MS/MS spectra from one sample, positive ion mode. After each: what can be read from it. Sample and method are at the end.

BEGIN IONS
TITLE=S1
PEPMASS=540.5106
113.0943 5
170.1535 88 C10H20NO+
171.1590 17
354.3372 8 C22H44NO2+
355.3419 3
428.4231 4
523.4884 3
540.5099 100 C32H66N3O3+ precursor
END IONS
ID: Tentative composition C32H66N3O3+. Confidence 0.61. Retention 466 s.

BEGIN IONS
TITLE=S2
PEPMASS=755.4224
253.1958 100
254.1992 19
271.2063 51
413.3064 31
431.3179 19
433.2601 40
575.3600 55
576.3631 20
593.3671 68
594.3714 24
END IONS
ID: Composition C39H63O14+; not identified further. Retention 276 s.

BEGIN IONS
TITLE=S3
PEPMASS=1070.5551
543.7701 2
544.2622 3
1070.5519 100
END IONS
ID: Tentative composition C57H77N9NaO8S+. Another ion of the same compound would help confirm this. Retention 453 s.

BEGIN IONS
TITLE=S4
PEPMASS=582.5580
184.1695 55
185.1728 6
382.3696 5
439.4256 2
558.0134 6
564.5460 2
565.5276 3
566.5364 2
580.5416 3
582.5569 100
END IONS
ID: Formula candidates: C35H72N3O3+ (57% of fragment height). If right, neutral C35H71N3O3, [M+H]+. Retention 522 s.

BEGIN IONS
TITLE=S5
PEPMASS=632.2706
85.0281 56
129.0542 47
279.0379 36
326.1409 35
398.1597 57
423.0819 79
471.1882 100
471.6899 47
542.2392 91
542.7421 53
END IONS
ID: By mass alone: 129.0542 C6H9O3+, 85.0281 C4H5O2+. Retention 275 s.

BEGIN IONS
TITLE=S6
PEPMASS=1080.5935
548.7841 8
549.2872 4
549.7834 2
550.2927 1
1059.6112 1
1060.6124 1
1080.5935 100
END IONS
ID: Tentative composition C56H83N9NaO9S+. Another ion of the same compound would help confirm this. Retention 426 s.

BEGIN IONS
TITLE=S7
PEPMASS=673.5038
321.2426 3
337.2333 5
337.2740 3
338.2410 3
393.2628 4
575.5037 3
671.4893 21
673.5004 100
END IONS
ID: Tentative composition C39H70NaO7+. Retention 582 s.

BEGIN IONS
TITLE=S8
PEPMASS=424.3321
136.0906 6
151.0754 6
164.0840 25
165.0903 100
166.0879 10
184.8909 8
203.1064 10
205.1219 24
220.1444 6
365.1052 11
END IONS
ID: By mass alone: 151.0754 C9H11O2+. Retention 588 s.

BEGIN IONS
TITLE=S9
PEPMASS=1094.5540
134.0601 63 C8H8NO+
145.0490 8 C6H9O4+
152.0708 100 C8H10NO2+
153.0737 8
469.3303 15 C30H45O4+
487.3425 21 C30H47O5+
488.3423 8
590.2054 7
638.4048 14 C38H56NO7+
1094.5579 25 C55H84NO21+ precursor
END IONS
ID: [M+H]+ of C55H83NO21; a weak lead is avenacin A-1, CNc1ccccc1C(=O)OC1CC2(C)C(O)CC3(C)C4(C)CCC5C(C)(CO)C(OC6OCC(OC7OC(CO)C(O)C(O)C7O)C(O)C6OC6OC(CO)C(O)C(O)C6O)CCC5(C)C4CC4OC43C2CC1(C)C=O or something close to it. Confidence 0.56. Retention 328 s.
Possible structures for C55H83NO21 [M+H]+ (probability): avenacin A-1, CNc1ccccc1C(=O)OC1CC2(C)C(O)CC3(C)C4(C)CCC5C(C)(CO)C(OC6OCC(OC7OC(CO)C(O)C(O)C7O)C(O)C6OC6OC(CO)C(O)C(O)C6O)CCC5(C)C4CC4OC43C2CC1(C)C=O, p=56%; CNc1ccccc1C(=O)OC1CC2(C)CCC3(C)C4(C)CCC5C(C)(CO)C(OC6OCC(OC7OC(CO)C(O)C(O)C7O)C(O)C6OC6OC(CO)C(O)C(O)C6O)CCC5(C)C4CC4OC43C2(O)CC1(C)C=O, p=11%; CNc1ccc(C(=O)OC2CC3(C)CCC4(C)C5(C)CCC6C(C)(CO)C(OC7OCC(OC8OC(CO)C(O)C(O)C8O)C(O)C7OC7OC(CO)C(O)C(O)C7O)CCC6(C)C5CC5OC54C3(O)CC2(C)C=O)cc1, p=10%; other, p=23%

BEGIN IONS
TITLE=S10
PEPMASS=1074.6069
489.2517 11
588.3195 20
589.3247 7
701.4079 14
848.4385 7
961.5269 18 C55H73N6O7S+
962.5297 12
963.5302 8 C53H71N8O9+
1010.5978 8
1074.6093 100 C56H84N9O10S+ precursor
END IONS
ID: C56H84N9O10S+; most likely C56H83N9O10S as [M+H]+. No structure assigned. Confidence 0.97. Retention 375 s.
Possible structures for C56H83N9O10S [M+H]+ (probability): CCC(C)C1N=C(O)C(CC(C)C)N=C(O)C(CC[S+](C)[O-])N=C(O)C(C(C)CC)N=C(O)C(C(C)C)N=C(O)C(Cc2ccccc2)N=C(O)C(Cc2ccccc2)N=C(O)C2CCCN2C(=O)C2CCCN2C1=O, p=49%; Cyclolinopeptide C, CCC(C)C1NC(=O)C(CC[S+](C)[O-])NC(=O)C(C(C)CC)NC(=O)C(C(C)C)NC(=O)C(Cc2ccccc2)NC(=O)C(Cc2ccccc2)NC(=O)C2CCCN2C(=O)C2CCCN2C(=O)C(C(C)CC)NC1=O, p=18%; other, p=33%

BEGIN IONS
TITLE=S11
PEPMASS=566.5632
170.1532 2
182.1537 2
184.1693 61 C11H22NO+
185.1748 5
366.3706 7
367.3784 2
440.4566 2
548.5528 3
564.5411 5
566.5621 100 C35H72N3O2+ precursor
END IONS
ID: C35H72N3O2+; most likely C35H71N3O2 as [M+H]+. No structure assigned. Class: Fatty Acyls. Confidence 0.87. Retention 563 s.
Possible structures for C35H71N3O2 [M+H]+ (probability): CCCCCCCCCCCCCCCCCCCC(=O)NCCCCNCCCNC(=O)CCCCCCC (in silico), p=14%; other, p=86%

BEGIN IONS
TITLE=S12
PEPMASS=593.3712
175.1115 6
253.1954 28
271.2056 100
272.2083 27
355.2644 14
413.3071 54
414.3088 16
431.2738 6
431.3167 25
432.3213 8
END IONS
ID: [M+H]+ of C33H52O9; a weak lead is CC1C2C(CC3C4CC=C5CC(O)CCC5(C)C4CCC32C)OC12CCC(C)(COC1OC(CO)C(O)C(O)C1O)O2 or something close to it. Retention 330 s.

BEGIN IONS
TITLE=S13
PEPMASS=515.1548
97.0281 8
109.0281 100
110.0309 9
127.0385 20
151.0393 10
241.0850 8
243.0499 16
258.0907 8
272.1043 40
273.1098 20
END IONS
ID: By mass alone: 127.0385 C6H7O3+, 109.0281 C6H5O2+, 97.0281 C5H5O2+. Retention 229 s.

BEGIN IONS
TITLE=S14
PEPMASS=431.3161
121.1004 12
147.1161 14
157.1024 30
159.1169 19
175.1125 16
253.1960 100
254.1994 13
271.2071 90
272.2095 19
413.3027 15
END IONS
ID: Tentative composition C27H43O4+. Possibly formed in the source. Retention 279 s.

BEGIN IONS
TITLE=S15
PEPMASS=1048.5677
245.1286 36
392.1970 61
578.2739 66
691.3627 81
692.3640 32
822.4023 53
823.4041 31
935.4855 93
936.4899 62 C53H70N5O8S+
1048.5721 100 C57H78N9O8S+ precursor
END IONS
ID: [M+H]+ of C57H77N9O8S; a weak lead is CCC(C)C1NC(=O)C(Cc2c[nH]c3ccccc23)NC(=O)C(Cc2ccccc2)NC(=O)C(Cc2ccccc2)NC(=O)C2CCCN2C(=O)C(CC(C)C)NC(=O)C(CC(C)C)NC(=O)C(CCSC)NC1=O or something close to it. Confidence 0.52. Retention 452 s.
Possible structures for C57H77N9O8S [M+H]+ (probability): CCC(C)C1NC(=O)C(Cc2c[nH]c3ccccc23)NC(=O)C(Cc2ccccc2)NC(=O)C(Cc2ccccc2)NC(=O)C2CCCN2C(=O)C(CC(C)C)NC(=O)C(CC(C)C)NC(=O)C(CCSC)NC1=O, p=18%; CCC(C)C1NC(=O)C(Cc2c[nH]c3ccccc23)NC(=O)C(Cc2ccccc2)NC(=O)C(Cc2ccccc2)NC(=O)C2CCCN2C(=O)C(C(C)CC)NC(=O)C(C(C)CC)NC(=O)C(CCSC)NC1=O (in silico), p=8%; other, p=74%

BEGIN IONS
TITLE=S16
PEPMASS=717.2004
109.0271 3
243.0458 2
272.1053 3
416.0877 2
469.0854 2
537.1299 3
555.1464 93 C26H28NaO12+
556.1519 21
557.1505 4
717.2004 100 C32H38NaO17+ precursor
END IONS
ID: [M+Na]+ of C32H38O17; a weak lead is helonioside A, COc1cc(C=CC(=O)OCC2OC(CO)(OC3OC(CO)C(O)C(O)C3O)C(OC(=O)C=Cc3ccc(O)c(OC)c3)C2O)ccc1O or something close to it. Confidence 0.62. Retention 229 s.

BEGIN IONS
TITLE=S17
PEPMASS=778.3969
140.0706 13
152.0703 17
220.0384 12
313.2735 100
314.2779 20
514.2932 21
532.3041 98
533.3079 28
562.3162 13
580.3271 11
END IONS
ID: By mass alone: 152.0703 C8H10NO2+, 140.0706 C7H10NO2+. Retention 382 s.

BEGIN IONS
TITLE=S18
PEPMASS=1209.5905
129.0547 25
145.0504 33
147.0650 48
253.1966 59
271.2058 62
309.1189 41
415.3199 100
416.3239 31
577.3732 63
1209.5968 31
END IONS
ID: Composition C57H93O27+; not identified further. Retention 257 s.

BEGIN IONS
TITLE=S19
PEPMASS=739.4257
85.0277 8 C4H5O2+
129.0538 12 C6H9O3+
253.1945 19 C19H25+
271.2060 91 C19H27O+
272.2086 21
355.2638 15 C24H35O2+
413.3057 74 C27H41O3+
414.3088 21
431.3159 100 C27H43O4+
432.3200 29
END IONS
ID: [M+H]+ of C39H62O13; a weak lead is CC1OC(OC2C(OC3CCC4(C)C(=CCC5C4CCC4(C)C5CC5OC6(CCC(CO)CO6)C(C)C54)C3)OC(CO)C(O)C2O)C(O)C(O)C1O or something close to it. Confidence 0.52. Retention 276 s.

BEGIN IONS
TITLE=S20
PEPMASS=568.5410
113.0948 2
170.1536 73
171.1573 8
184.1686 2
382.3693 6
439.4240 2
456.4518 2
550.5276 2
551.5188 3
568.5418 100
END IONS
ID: Formula candidates: C34H70N3O3+ (45% of fragment height). By mass alone: 170.1536 C10H20NO+. Retention 504 s.

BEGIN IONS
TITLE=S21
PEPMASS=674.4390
124.9996 3
133.0850 2
184.0730 100 C5H15NO4P+
185.0767 5
186.0776 2
346.2745 16 C22H36NO2+
347.2779 15 C19H39O5+
348.2805 10
575.4929 2
674.4352 10 C35H65NO9P+ precursor
END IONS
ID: Tentative composition C35H65NO9P+. Class: Glycerophospholipids. Confidence 0.64. Retention 444 s.

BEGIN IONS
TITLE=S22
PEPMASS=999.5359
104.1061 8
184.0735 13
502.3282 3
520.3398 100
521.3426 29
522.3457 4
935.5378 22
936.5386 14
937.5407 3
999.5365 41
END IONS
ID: Tentative composition C51H76N8NaO9S+. Some main peaks are unassigned, so the spectrum may be mixed. Retention 391 s.

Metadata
Source given for the study: food metagenome
MS platform: maXis
Study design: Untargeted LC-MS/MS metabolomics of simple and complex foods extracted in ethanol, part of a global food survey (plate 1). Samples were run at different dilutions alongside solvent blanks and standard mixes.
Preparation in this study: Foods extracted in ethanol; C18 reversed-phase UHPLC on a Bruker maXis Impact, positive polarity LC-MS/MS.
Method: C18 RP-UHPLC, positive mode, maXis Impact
Extract: ethanol
Dose: 10x dilution
Material: food
Dataset: FOOD Project - Plate 1
Tags: Global FoodOmics, plate_1, simple and complex
Repository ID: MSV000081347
